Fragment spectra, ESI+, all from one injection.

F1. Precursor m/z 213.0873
{70.0654, 1427} "C4H8N+", {84.0809, 313}, {116.0706, 312}
{125.0709, 5625} "C6H9N2O+ loss of C3H4O3", {126.0746, 407}, {153.0658, 1871} "C7H9N2O2+ loss of C2H4O2"
{168.1133, 475}, {195.0764, 10000} "C9H11N2O3+ loss of H2O", {196.0799, 1108}
{213.0877, 891} "precursor"
[M+H]+ of C9H12N2O4; a weak lead is O=C(O)CC1NC(=O)C2CCCN2C1=O or something close to it. Retention 0.4 min.
Structure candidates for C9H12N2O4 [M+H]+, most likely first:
0.56 O=C(O)CC1NC(=O)C2CCCN2C1=O
0.44 none of these

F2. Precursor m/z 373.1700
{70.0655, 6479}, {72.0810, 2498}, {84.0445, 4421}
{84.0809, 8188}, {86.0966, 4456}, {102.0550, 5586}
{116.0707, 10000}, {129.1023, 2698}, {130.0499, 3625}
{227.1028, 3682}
By mass alone: 130.0499 C5H8NO3+, 116.0707 C5H10NO2+, 102.0550 C4H8NO2+, 86.0966 C5H12N+, 84.0809 C5H10N+, 84.0445 C4H6NO+, 72.0810 C4H10N+, 70.0655 C4H8N+. Formula: undetermined. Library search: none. Retention 0.5 min.

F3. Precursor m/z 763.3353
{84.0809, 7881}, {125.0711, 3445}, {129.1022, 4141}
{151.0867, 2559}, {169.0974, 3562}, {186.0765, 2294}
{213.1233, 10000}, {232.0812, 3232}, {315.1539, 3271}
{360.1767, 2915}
By mass alone: 84.0809 C5H10N+. Formula: undetermined. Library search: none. Retention 0.5 min.

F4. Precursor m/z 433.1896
{70.0655, 2367} "C4H8N+", {72.0811, 3389} "C4H10N+", {84.0445, 1873} "C4H6NO+"
{84.0810, 2739} "C5H10N+", {86.0966, 10000} "C5H12N+", {116.0706, 2151} "C5H10NO2+"
{120.0809, 2319} "C8H10N+", {166.0863, 1694} "C9H12NO2+", {187.0714, 1875} "C7H11N2O4+"
{191.0662, 1642} "C6H11N2O5+"
Ion C17H29N4O9+, likely [M+H]+ of C17H28N4O9; structure open. Retention 0.6 min.

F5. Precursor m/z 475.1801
{70.0655, 474} "C4H8N+", {72.0811, 561} "C4H10N+", {84.0445, 268}
{84.0810, 436} "C5H10N+", {86.0966, 1281} "C5H12N+", {116.0705, 438} "C5H10NO2+"
{129.1024, 290}, {249.0846, 10000}, {250.0324, 356}
{250.0878, 1042}
Ion formula probably C20H28N4NaO8+. Another ion of the same compound would help confirm this. Retention 0.6 min.

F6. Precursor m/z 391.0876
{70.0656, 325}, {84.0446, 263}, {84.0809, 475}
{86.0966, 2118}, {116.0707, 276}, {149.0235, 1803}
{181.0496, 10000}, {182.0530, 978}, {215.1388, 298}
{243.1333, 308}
By mass alone: 86.0966 C5H12N+. Formula candidates: C16H15N4O8+, score 0.19; C14H20N2O9P+, score 0.09. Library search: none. Retention 0.7 min.

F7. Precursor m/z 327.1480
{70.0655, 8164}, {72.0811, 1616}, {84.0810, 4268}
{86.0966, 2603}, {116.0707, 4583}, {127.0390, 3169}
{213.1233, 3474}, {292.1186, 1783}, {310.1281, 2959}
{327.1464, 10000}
By mass alone: 116.0707 C5H10NO2+, 86.0966 C5H12N+, 84.0810 C5H10N+, 72.0811 C4H10N+, 70.0655 C4H8N+. Formula: undetermined. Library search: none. Retention 0.7 min.

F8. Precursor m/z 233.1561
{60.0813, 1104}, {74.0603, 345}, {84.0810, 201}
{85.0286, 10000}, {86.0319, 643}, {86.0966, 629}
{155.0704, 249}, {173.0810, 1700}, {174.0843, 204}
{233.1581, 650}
Ion formula C11H22NO4+; adduct and structure open. What was isolated is the M+1 isotope of that ion. Retention 0.8 min.

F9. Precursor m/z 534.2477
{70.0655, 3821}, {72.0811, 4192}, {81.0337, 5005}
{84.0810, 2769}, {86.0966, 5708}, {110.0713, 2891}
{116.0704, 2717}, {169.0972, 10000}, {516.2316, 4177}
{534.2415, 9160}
By mass alone: 116.0704 C5H10NO2+, 86.0966 C5H12N+, 84.0810 C5H10N+, 72.0811 C4H10N+, 70.0655 C4H8N+. Formula: undetermined. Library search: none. Retention 0.9 min.

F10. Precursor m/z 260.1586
{56.0500, 1941} "C3H6N+", {70.0654, 2284} "C4H8N+", {72.0811, 1807} "C4H10N+"
{84.0445, 1893} "C4H6NO+", {84.0809, 9116} "C5H10N+", {86.0965, 8540} "C5H12N+"
{102.0550, 10000} "C4H8NO2+", {130.0863, 6836} "C6H12NO2+", {132.1019, 3845} "C6H14NO2+"
{178.1466, 2322}
Ion C11H22N3O4+, likely [M+H]+ of C11H21N3O4; structure open. This scan alone may not settle the call. Retention 0.9 min.

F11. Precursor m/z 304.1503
{72.0811, 3726} "C4H10N+", {84.0810, 3054} "C5H10N+", {86.0966, 10000} "C5H12N+"
{116.0705, 2080} "C5H10NO2+", {132.1019, 3506} "C6H14NO2+", {145.0607, 2620} "C5H9N2O3+"
{159.1128, 4421} "C7H15N2O2+", {172.0392, 3318} "C10H6NO2+", {240.1352, 2206} "C11H18N3O3+ loss of CH2O2 + H2O"
{245.1286, 3057}
Ion C12H22N3O6+, likely [M+H]+ of C12H21N3O6; structure open. This scan alone may not settle the call. Retention 0.9 min.

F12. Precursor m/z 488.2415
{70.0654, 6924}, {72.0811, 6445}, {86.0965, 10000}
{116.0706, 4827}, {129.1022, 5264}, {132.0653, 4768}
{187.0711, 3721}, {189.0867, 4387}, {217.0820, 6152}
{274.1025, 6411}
By mass alone: 132.0653 C5H10NO3+, 116.0706 C5H10NO2+, 86.0965 C5H12N+, 72.0811 C4H10N+, 70.0654 C4H8N+. Formula: undetermined. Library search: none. Retention 1.3 min.

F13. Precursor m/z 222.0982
{58.0656, 1240} "C3H8N+", {84.0808, 596} "C5H10N+", {108.0444, 704} "C6H6NO+"
{119.0492, 1265}, {163.0387, 550}, {165.0645, 10000} "C6H7N5O+•"
{166.0723, 1539} "C6H8N5O+ loss of C3H4O", {178.1225, 1066}, {194.0562, 689}
{222.0985, 3872} "precursor"
Ion formula probably C9H12N5O2+. Likely class: Pteridines and derivatives. Retention 1.4 min.

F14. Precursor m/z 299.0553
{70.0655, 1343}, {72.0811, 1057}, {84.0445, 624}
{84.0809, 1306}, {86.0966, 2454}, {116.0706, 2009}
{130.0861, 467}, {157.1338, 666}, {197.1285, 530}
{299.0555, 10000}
By mass alone: 116.0706 C5H10NO2+, 86.0966 C5H12N+, 84.0809 C5H10N+, 84.0445 C4H6NO+, 72.0811 C4H10N+, 70.0655 C4H8N+. Formula: undetermined. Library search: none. Retention 1.7 min.

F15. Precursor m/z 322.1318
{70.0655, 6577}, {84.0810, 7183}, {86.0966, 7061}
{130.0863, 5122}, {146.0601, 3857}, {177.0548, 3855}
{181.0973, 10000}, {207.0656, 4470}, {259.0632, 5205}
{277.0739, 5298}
Neutral losses: C2H7N to 277.0739. By mass alone: 86.0966 C5H12N+, 84.0810 C5H10N+, 70.0655 C4H8N+. Formula: undetermined. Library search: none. Retention 1.8 min.

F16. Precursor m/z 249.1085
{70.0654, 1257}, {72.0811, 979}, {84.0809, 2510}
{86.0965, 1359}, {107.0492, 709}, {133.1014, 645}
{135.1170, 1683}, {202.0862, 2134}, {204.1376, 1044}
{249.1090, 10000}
By mass alone: 135.1170 C10H15+, 133.1014 C10H13+, 86.0965 C5H12N+, 84.0809 C5H10N+, 72.0811 C4H10N+, 70.0654 C4H8N+. Formula: undetermined. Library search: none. Retention 1.8 min.

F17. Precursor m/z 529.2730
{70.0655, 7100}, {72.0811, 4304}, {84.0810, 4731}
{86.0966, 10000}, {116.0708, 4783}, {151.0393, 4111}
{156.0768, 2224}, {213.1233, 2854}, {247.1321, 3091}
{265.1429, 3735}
By mass alone: 116.0708 C5H10NO2+, 86.0966 C5H12N+, 84.0810 C5H10N+, 72.0811 C4H10N+, 70.0655 C4H8N+. Formula: undetermined. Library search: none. Retention 2.0 min.

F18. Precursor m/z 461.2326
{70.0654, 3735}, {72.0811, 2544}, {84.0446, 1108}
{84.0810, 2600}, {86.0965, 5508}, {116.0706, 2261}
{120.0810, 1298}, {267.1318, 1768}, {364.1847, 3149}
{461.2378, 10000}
By mass alone: 120.0810 C8H10N+, 116.0706 C5H10NO2+, 86.0965 C5H12N+, 84.0810 C5H10N+, 84.0446 C4H6NO+, 72.0811 C4H10N+, 70.0654 C4H8N+. Formula: undetermined. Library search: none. Retention 2.1 min.

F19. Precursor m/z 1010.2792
{76.0218, 4929} "C2H6NS+", {130.0498, 3701} "C5H8NO3+", {148.0393, 1920}
{172.0606, 2556}, {179.0486, 2412}, {189.0328, 5337}
{247.0745, 3281}, {275.0694, 10000}, {350.1019, 7988}
{422.1024, 1898}
Ion formula probably C40H52N9O18S2+. Another ion of the same compound would help confirm this. Retention 2.2 min.

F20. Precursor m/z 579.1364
{70.0655, 832}, {86.0965, 920}, {119.0492, 1382} "C8H7O+"
{147.0440, 2002} "C9H7O2+", {175.0391, 5757} "C10H7O3+", {176.0421, 594}
{181.0496, 10000} "C9H9O4+", {182.0528, 933}, {207.0653, 9932} "C11H11O4+"
{208.0686, 1169}
Ion C26H27O15+, likely [M+H]+ of C26H26O15; structure open. Retention 2.2 min.

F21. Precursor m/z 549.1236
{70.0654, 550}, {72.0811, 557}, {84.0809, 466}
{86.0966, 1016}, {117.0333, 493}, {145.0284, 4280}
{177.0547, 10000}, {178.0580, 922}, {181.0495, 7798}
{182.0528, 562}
By mass alone: 86.0966 C5H12N+, 72.0811 C4H10N+, 70.0654 C4H8N+. Formula: undetermined. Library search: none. Retention 2.2 min.

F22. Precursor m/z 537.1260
{70.0655, 215}, {86.0965, 327}, {117.0335, 454} "C8H5O+"
{145.0285, 3943} "C9H5O2+", {146.0319, 359}, {149.0598, 227}
{151.0390, 555} "C8H7O3+", {177.0547, 10000} "C10H9O3+", {178.0581, 1068}
Ion formula probably C24H25O14+. Retention 2.2 min.

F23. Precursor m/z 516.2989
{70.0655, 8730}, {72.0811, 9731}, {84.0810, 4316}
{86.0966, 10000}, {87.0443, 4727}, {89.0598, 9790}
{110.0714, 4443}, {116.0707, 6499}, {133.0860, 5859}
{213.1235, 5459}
By mass alone: 116.0707 C5H10NO2+, 89.0598 C4H9O2+, 87.0443 C4H7O2+, 86.0966 C5H12N+, 84.0810 C5H10N+, 72.0811 C4H10N+, 70.0655 C4H8N+. Formula: undetermined. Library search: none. Retention 2.3 min.

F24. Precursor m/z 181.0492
{65.0390, 712} "C5H5+", {67.0546, 390} "C5H7+", {85.0285, 602} "C4H5O2+ loss of C5H4O2"
{97.0648, 355} "C6H9O+ loss of C3O3", {110.0362, 394} "C6H6O2+•", {136.0756, 692}
{142.0260, 385} "C6H6O4+•", {164.0706, 864}, {171.0652, 1554}
{181.0495, 10000} "precursor"
Ion formula C9H9O4+; adduct and structure open. Retention 2.3 min.

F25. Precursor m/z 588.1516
{70.0655, 529}, {72.0811, 250}, {84.0809, 351}
{86.0966, 1075}, {116.0707, 259}, {177.0549, 237}
{181.0496, 10000} "C9H9O4+", {182.0531, 1033}, {207.0651, 225}
{383.0591, 259}
Ion formula probably C24H30NO16+. Retention 2.3 min.

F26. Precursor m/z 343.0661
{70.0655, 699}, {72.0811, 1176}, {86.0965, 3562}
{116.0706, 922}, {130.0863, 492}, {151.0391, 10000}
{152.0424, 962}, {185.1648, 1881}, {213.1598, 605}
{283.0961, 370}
By mass alone: 116.0706 C5H10NO2+, 86.0965 C5H12N+, 72.0811 C4H10N+, 70.0655 C4H8N+. Formula candidates: C11H17N2NaO7P+, score 0.22. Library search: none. Retention 2.3 min.

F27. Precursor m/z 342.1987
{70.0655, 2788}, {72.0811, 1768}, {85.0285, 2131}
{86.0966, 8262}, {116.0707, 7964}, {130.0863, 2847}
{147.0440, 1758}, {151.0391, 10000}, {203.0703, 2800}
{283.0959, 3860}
By mass alone: 116.0707 C5H10NO2+, 86.0966 C5H12N+, 85.0285 C4H5O2+, 72.0811 C4H10N+, 70.0655 C4H8N+. Formula: undetermined. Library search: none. Retention 2.3 min.

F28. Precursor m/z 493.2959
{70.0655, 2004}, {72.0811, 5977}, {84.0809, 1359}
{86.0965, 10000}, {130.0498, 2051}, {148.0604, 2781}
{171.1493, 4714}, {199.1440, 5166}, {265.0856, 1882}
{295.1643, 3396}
By mass alone: 130.0498 C5H8NO3+, 86.0965 C5H12N+, 84.0809 C5H10N+, 72.0811 C4H10N+, 70.0655 C4H8N+. Formula: undetermined. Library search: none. Retention 2.4 min.

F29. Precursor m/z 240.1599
{69.0702, 4502} "C5H9+", {76.0396, 7544} "C2H6NO2+", {81.0700, 3833} "C6H9+"
{109.0648, 3228} "C7H9O+", {123.1168, 10000} "C9H15+", {134.0963, 3777} "C9H12N+"
{137.1325, 4402} "C10H17+", {165.1274, 3496} "C11H17O+ loss of C2H5NO2", {172.0969, 4592} "C8H14NO3+ loss of C5H8"
{240.1592, 5381} "precursor"
Ion C13H22NO3+, likely [M+H]+ of C13H21NO3; structure open. Retention 2.6 min.
Structure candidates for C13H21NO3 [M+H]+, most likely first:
0.10 CC(C)=CCCC(C)=CCC(=O)NCC(=O)O (in silico)
0.04 C=C(C)C(CC=C(C)C)CC(=O)NCC(=O)O (in silico)
0.86 none of these

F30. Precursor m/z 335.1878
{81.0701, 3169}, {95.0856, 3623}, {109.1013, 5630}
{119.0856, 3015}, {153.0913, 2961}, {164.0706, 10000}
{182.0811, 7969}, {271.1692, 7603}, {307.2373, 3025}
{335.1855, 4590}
By mass alone: 119.0856 C9H11+, 109.1013 C8H13+, 95.0856 C7H11+, 81.0701 C6H9+. Formula: undetermined. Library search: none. Retention 2.8 min.

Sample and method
Organism: Mus musculus
Acquired on: Q Exactive
Study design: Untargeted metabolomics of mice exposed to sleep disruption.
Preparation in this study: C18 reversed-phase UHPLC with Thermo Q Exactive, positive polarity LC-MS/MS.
Strain: C57BL/6N
Method: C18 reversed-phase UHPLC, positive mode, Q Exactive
Treatment: sleep disruption (group not specified)
Project: ONR MouseStudy
Tags: Sleep disruption
